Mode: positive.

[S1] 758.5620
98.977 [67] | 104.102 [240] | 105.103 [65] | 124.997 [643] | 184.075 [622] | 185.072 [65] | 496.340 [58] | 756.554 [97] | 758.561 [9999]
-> Ion formula C42H81NO8P+; adduct and structure open. Eluted at 17.7 min.

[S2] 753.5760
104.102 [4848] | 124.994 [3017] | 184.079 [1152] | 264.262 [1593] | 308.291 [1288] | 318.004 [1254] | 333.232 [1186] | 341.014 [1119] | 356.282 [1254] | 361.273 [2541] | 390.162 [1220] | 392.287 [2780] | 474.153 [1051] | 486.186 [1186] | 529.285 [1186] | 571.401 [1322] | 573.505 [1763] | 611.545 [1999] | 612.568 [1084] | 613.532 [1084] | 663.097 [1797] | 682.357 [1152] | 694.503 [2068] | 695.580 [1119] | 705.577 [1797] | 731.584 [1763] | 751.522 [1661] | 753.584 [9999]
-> Precursor loses CH4S to 705.577, C3H9N to 694.503. Eluted at 18.2 min.

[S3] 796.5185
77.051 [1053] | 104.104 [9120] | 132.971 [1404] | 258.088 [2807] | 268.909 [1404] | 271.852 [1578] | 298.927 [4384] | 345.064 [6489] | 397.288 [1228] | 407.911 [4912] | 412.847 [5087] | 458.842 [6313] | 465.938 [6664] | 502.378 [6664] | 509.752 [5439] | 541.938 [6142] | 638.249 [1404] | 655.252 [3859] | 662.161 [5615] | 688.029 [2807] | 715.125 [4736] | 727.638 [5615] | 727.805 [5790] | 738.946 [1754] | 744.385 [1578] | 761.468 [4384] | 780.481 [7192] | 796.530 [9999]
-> Ion formula probably C42H80KNO8P+. This ion alone may not settle the call. Some main peaks are unassigned, so the spectrum may be mixed. Eluted at 17.7 min.

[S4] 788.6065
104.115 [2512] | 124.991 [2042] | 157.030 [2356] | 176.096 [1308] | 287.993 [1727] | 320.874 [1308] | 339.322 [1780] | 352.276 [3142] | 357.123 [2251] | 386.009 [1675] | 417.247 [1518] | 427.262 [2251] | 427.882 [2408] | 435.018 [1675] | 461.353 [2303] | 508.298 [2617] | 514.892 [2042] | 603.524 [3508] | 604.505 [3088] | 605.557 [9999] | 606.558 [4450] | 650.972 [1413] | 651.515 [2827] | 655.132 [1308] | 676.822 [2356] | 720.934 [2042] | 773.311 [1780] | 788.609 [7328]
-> Ion formula probably C44H85NO8P+. What was isolated is the M+2 isotope of that ion. Eluted at 18.4 min.

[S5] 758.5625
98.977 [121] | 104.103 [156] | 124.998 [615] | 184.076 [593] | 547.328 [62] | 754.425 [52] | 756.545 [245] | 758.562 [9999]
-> Ion formula C42H81NO8P+; adduct and structure open. Eluted at 18.8 min.

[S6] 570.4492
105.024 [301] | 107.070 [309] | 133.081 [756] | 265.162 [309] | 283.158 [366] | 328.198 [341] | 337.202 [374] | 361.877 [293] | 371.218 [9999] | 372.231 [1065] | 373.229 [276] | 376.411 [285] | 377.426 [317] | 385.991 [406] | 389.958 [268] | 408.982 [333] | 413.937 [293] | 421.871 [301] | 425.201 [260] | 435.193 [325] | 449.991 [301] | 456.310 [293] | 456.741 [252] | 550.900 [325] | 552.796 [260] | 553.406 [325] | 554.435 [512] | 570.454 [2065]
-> Formula candidates: C36H60NO4+ (score 0.29, explains 48%). Eluted at 17.9 min.

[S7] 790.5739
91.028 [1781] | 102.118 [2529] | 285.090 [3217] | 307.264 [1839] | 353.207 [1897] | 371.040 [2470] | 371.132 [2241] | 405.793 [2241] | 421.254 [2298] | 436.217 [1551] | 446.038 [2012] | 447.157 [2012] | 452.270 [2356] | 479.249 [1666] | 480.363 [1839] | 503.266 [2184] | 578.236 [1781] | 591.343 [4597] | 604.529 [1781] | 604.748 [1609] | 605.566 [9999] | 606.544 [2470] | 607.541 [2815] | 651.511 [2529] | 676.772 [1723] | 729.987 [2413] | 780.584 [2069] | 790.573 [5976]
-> Ion formula probably C46H81NO7P+. This ion alone may not settle the call. Eluted at 17.8 min.

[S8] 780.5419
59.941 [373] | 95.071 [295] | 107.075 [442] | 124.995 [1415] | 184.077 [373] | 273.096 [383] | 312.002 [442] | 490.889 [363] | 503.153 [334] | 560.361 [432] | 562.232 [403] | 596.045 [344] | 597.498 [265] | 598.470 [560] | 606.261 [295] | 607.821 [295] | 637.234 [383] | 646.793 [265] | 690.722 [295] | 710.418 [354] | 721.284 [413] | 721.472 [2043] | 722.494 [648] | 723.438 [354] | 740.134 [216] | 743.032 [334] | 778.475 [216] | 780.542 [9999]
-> Ion formula C42H80NNaO8P+; adduct and structure open. This ion alone may not settle the call. Eluted at 18.2 min.

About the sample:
Organism or sample type: Homo sapiens
Acquired on: micrOTOF-Q II
Sample: method: reverse phase C18, ESI positive, micrOTOF-Q II; clinical group: COVID-19 (SARS-CoV-2), hospitalized; material: blood; extract: acetonitrile-methanol (1:1)
Dataset: Randomized clinical trial for the treatment of moderate to severe cases of the disease caused by the new coronavirus-2019 with chloroquine and placebo versus chloroquine and colchicine
Repository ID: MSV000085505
